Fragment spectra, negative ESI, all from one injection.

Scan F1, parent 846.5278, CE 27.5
{65.950, 11}, {77.006, 10}, {91.977, 44}, {102.045, 11}, {169.176, 11}, {181.911, 12}, {229.197, 15} "C17H25-", {268.171, 13}, {281.248, 100} "C18H33O2-", {283.243, 27} "C21H31-", {297.244, 28} "C18H33O3-", {327.233, 29}, {334.354, 12}, {628.651, 14}, {645.481, 13}
-> Probably PC 38:8, C46H76NO8P, as [M+HCOO]-. RT 8.3 min.

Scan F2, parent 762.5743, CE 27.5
{59.014, 68} "C2H3O2-", {71.014, 34} "C3H3O2-", {89.025, 100} "C3H5O3-", {91.973, 49}, {91.979, 29}, {101.026, 64} "C4H5O3-", {103.995, 14}, {113.026, 34} "C5H5O3-", {119.036, 69} "C4H7O4-", {158.803, 14}, {179.057, 18} "C6H11O6-", {179.853, 16}, {253.217, 27} "C16H29O2-", {267.232, 40} "C17H31O2-", {279.233, 34} "C18H31O2-", {303.233, 60} "C20H31O2-", {310.276, 51} "C19H36NO2-", {347.105, 17}, {383.787, 16}, {418.914, 16}, {554.517, 46} "C34H68NO4-"
-> Ion formula probably C41H80NO11-. RT 8.2 min.

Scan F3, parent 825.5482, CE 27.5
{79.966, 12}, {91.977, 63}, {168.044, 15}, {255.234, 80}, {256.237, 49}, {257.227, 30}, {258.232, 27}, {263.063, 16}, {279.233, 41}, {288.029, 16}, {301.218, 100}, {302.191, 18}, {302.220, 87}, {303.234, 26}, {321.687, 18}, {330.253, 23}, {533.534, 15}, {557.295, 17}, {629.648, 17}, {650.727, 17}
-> A weak lead: PC 36:5, C44H78NO8P, [M+HCOO]-. What was isolated is the M+1 isotope of that ion. RT 8.0 min.

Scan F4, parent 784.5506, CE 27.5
{91.974, 38}, {91.980, 12}, {194.052, 8}, {224.144, 7}, {303.234, 100} "C20H31O2-", {438.301, 18} "C21H45NO6P-", {458.512, 8}, {484.264, 8}, {555.229, 8}, {779.810, 10}
-> A weak lead: PC O-34:4, C42H78NO7P, [M+HCOO]-. RT 8.3 min.

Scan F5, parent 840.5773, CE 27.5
{69.993, 5} "C2NO2-", {91.974, 46}, {130.970, 5}, {279.233, 100} "C18H31O2-", {280.258, 5}, {303.234, 15} "C20H31O2-", {376.995, 6}, {398.968, 6}, {671.633, 6} "C45H83O3- (CNO7P lost)", {834.783, 8}
-> Ion formula probably C46H83NO10P-. A better scan would help confirm this. RT 8.0 min.

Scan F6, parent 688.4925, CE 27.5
{78.959, 35} "O3P-", {168.044, 100} "C4H11NO4P-", {169.048, 11}
-> Probably PC 29:1, C37H72NO8P, as [M-H]-. The spectrum may be mixed. RT 8.4 min.

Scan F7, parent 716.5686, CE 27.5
{59.014, 83} "C2H3O2-", {71.014, 57} "C3H3O2-", {89.025, 100} "C3H5O3-", {91.972, 9}, {91.978, 12}, {101.026, 57} "C4H5O3-", {113.026, 31} "C5H5O3-", {119.036, 49} "C4H7O4-", {131.037, 5} "C5H7O4-", {161.046, 6} "C6H9O5-", {179.057, 7} "C6H11O6-", {231.168, 6}, {255.234, 16} "C16H31O2-", {267.234, 8} "C17H31O2-", {279.809, 5}, {281.249, 18} "C18H33O2-", {298.275, 9} "C18H36NO2-", {310.275, 45} "C19H36NO2-", {380.338, 4}, {554.513, 24} "C34H68NO4- (C6H10O5 lost)"
-> Ion formula probably C40H78NO9-. RT 8.2 min.

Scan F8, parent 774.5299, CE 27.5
{91.974, 40}, {93.943, 8}, {227.202, 28} "C14H27O2-", {251.202, 67} "C16H27O2-", {255.234, 43} "C16H31O2-", {266.160, 10} "C11H24NO6-", {279.233, 100} "C18H31O2-", {348.814, 11}, {420.711, 11}, {489.871, 10}
-> Ion formula probably C41H77NO10P-. Likely class: Glycerophospholipids. RT 8.3 min.

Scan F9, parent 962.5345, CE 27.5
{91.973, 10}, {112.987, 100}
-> Ion formula probably C49H82NNaO14P-. This ion alone may not settle the call. RT 8.0 min.

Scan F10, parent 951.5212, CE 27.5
{91.974, 55}, {152.997, 13}, {167.168, 8}, {192.214, 7}, {241.012, 39}, {281.249, 45}, {303.233, 54}, {417.240, 15}, {579.297, 23}, {698.269, 7}, {755.348, 9} "C37H56O14P- (C11H25NaO lost)", {883.535, 100}
-> A weak lead: PI 38:5, C47H81O13P, [M-H+HCOONa]-. This ion alone may not settle the call. RT 8.0 min.

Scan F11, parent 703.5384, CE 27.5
{57.980, 14}, {78.960, 31} "O3P-", {91.977, 57}, {168.044, 100} "C4H11NO4P-", {276.018, 19}, {293.922, 16}, {396.854, 16}, {497.410, 18} "C25H58N2O5P-", {583.677, 18}, {703.545, 24} "precursor"
-> Ion formula probably C38H76N2O7P-. This ion alone may not settle the call. RT 7.9 min.

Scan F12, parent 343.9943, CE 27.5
{61.048, 18}, {91.975, 100}, {227.985, 23}, {256.016, 50} "C12H6ClF3N- (C2O4 lost)", {300.004, 90} "C13H6ClF3NO2- (CO2 lost)", {343.994, 54} "precursor"
-> Ion formula probably C14H6ClF3NO4-. A better scan would help confirm this. RT 8.0 min.
Ranked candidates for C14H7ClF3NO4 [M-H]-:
  C=C(C#CC1(C(F)(F)F)OC(=O)Nc2ccc(Cl)cc21)C(=O)O (in silico), p=9%
  O=C(O)C=CC#CC1(C(F)(F)F)OC(=O)Nc2ccc(Cl)cc21 (in silico), p=5%
  none of these, p=86%

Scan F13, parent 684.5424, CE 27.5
{59.014, 67} "C2H3O2-", {71.014, 43} "C3H3O2-", {89.025, 70} "C3H5O3-", {89.094, 22}, {91.977, 100}, {101.025, 31} "C4H5O3-", {119.036, 39} "C4H7O4-", {160.072, 27}, {194.994, 28}, {221.261, 25}, {280.268, 29} "C18H34NO-", {522.492, 59} "C33H64NO3- (C6H10O5 lost)", {523.011, 25}
-> The ion is C39H74NO8-. Likely class: Sphingolipids. RT 8.2 min.

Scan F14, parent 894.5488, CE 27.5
{91.975, 31}, {112.987, 100} "C4HO4-", {116.909, 6}, {190.065, 7} "C7H13NO3P-", {197.232, 7}, {272.823, 7}, {279.232, 7} "C18H31O2-", {749.453, 6}
-> A weak lead: PS 40:6, C46H78NO10P, [M+CH3COO]-. A better scan would help confirm this. RT 8.2 min.

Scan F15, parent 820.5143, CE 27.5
{59.014, 7} "C2H3O2-", {64.043, 5}, {91.976, 23}, {195.895, 5}, {255.233, 100} "C16H31O2-", {281.250, 9} "C18H33O2-", {283.243, 57} "C21H31-", {327.233, 87}, {432.910, 6}, {476.391, 8}, {510.284, 8}, {633.743, 6}
-> Likely formula C45H76NO10P ([M-H]-, ion C45H75NO10P-). RT 8.3 min.

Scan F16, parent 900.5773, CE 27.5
{91.972, 16}, {91.978, 30}, {150.110, 11}, {205.215, 10}, {239.917, 11}, {283.243, 34} "C21H31-", {303.234, 100} "C20H31O2-", {305.249, 71} "C20H33O2-", {327.233, 61}, {329.248, 38} "C22H33O2-", {489.839, 11}, {530.325, 13}, {552.656, 11}
-> Ion formula probably C51H83NO10P-. RT 8.2 min.

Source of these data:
Organism: Mus musculus
MS platform: Thermo Q Exactive Orbitrap
Sample: treatment: vehicle; medium: linoleic acid-enriched diet; material: blood plasma; sample source: Plasma; diet: LA; chromatography: Reversed phase; Thermo Acclaim C30 (150 x 2.1mm,3um)
Study: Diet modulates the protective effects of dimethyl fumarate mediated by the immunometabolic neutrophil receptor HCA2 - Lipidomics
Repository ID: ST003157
